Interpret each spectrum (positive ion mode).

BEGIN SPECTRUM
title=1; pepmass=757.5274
  757.528 ... 100 = C42H75N2NaO6P+ precursor
  505.341 ... 2
  447.298 ... 2
  175.138 ... 2
  117.093 ... 2 = C6H13O2+
  563.383 ... 2
  389.260 ... 1
  755.458 ... 1
  621.422 ... 1
  679.470 ... 1
END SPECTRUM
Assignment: Tentative composition C42H75N2NaO6P+. Another ion of the same compound would help confirm this. Confidence 0.86. Elutes at 9.4 min.

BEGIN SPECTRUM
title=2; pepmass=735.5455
  175.136 ... 100
  117.093 ... 90 = C6H13O2+
  108.087 ... 71
  115.076 ... 55 = C6H11O2+
  157.125 ... 48
  87.045 ... 40 = C4H7O2+
  233.178 ... 34
  137.109 ... 34
  99.082 ... 31 = C6H11O+
  166.130 ... 29
END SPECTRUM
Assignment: Tentative composition C42H76N2O6P+. A better scan would help confirm this. Confidence 0.83. Elutes at 9.4 min.

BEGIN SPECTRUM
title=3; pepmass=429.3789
  429.378 ... 100 = C29H49O2+ precursor
  411.370 ... 28
  175.113 ... 16 = C12H15O+
  412.372 ... 13
  393.362 ... 11
  147.119 ... 7
  197.140 ... 7
  123.116 ... 6 = C9H15+
  157.103 ... 6 = C12H13+
  173.134 ... 6 = C13H17+
END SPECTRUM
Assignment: Ion formula C29H49O2+; adduct and structure open. Likely class: Steroids and steroid derivatives. Confidence 1.00. Elutes at 9.4 min.

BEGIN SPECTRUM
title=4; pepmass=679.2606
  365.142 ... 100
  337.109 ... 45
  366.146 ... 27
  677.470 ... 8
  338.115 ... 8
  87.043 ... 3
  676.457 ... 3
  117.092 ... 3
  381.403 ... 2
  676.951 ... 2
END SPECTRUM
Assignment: Ranked ion formulas (unconfirmed): C33H43O15+ (score 0.38, explains 80%). Elutes at 9.4 min.

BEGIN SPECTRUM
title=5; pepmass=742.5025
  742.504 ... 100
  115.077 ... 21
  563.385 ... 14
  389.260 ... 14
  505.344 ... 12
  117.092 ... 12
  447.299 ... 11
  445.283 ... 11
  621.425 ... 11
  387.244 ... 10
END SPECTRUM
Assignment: Ranked ion formulas (unconfirmed): C40H73NO9P+ (score 0.28, explains 95%). Elutes at 9.5 min.

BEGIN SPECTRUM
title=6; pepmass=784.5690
  447.298 ... 100
  563.385 ... 88
  621.429 ... 86
  175.136 ... 85
  117.092 ... 73 = C6H13O2+
  389.259 ... 71
  505.341 ... 66
  679.470 ... 64
  737.507 ... 64
  233.179 ... 38
END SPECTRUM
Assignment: Tentative composition C44H83NO6PS+. A better scan would help confirm this. Confidence 0.51. Elutes at 9.6 min.
Ranked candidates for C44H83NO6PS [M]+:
- 27% arachidonoyl monothiophosphatidylcholine, CCCCCC=CCC=CCC=CCC=CCCCC(=O)SC(COCCCCCCCCCCCCCCCC)COP(=O)(O)OCC[N+](C)(C)C
- 73% something else

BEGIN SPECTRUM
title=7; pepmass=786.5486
  786.548 ... 100 = C44H78NNaO7P+ precursor
  505.339 ... 2
  447.299 ... 2
  389.256 ... 2
  563.382 ... 1
  679.467 ... 1
  117.092 ... 1 = C6H13O2+
  621.427 ... 1
  175.136 ... 1
  737.510 ... 1
END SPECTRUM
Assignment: A weak lead: PC O-36:6, C44H78NO7P, [M+Na]+. Another ion of the same compound would help confirm this. Confidence 0.61. Elutes at 9.6 min.

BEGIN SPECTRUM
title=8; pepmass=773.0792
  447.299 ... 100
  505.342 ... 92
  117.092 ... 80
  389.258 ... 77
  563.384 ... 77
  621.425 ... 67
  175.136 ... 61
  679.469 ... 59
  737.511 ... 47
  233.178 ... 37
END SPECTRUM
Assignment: Unassigned. Elutes at 9.6 min.

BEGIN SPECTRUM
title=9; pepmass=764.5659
  108.087 ... 100
  117.092 ... 91 = C6H13O2+
  175.135 ... 84
  115.076 ... 48 = C6H11O2+
  157.126 ... 47
  233.179 ... 41
  99.082 ... 38 = C6H11O+
  87.044 ... 37 = C4H7O2+
  137.109 ... 37
  166.130 ... 17
END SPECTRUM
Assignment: Tentative composition C44H79NO7P+. A better scan would help confirm this. Confidence 0.62. Elutes at 9.6 min.

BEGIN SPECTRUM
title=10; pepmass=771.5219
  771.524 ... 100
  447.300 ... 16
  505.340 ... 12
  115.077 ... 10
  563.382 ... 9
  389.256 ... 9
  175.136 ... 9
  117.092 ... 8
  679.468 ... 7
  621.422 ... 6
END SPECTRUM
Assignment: Unknown. Elutes at 9.7 min.

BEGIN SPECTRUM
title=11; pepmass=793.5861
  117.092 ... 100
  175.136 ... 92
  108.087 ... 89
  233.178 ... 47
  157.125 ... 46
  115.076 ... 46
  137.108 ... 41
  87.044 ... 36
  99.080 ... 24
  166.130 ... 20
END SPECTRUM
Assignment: Low-mass fragments fit 87.044 C4H7O2+. Elutes at 9.8 min.

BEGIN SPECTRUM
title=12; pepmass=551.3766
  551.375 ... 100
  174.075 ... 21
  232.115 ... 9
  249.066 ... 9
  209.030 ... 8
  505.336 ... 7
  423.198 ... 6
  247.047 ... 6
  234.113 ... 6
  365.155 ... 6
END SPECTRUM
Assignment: Precursor loses C2H6O to 505.336. Elutes at 9.8 min.

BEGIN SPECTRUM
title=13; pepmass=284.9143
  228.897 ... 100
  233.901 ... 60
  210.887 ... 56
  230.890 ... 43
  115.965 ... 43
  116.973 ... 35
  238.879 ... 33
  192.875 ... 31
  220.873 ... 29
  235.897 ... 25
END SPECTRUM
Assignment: Likely inorganic or metal-containing ion. Confidence 0.80. Elutes at 10.1 min.

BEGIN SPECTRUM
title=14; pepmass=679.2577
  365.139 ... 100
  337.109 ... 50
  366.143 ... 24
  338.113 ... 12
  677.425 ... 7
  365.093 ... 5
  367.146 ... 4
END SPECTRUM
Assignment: Ranked ion formulas (unconfirmed): C33H43O15+ (score 0.29, explains 92%). Elutes at 10.1 min.

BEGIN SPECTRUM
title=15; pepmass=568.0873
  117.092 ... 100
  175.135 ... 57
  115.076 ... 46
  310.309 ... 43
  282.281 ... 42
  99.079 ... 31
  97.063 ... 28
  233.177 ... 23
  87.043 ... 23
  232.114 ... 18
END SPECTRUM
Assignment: Low-mass fragments fit 87.043 C4H7O2+. Elutes at 10.1 min.

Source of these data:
Organism or sample type: Homo sapiens
Acquired on: maXis
Preparation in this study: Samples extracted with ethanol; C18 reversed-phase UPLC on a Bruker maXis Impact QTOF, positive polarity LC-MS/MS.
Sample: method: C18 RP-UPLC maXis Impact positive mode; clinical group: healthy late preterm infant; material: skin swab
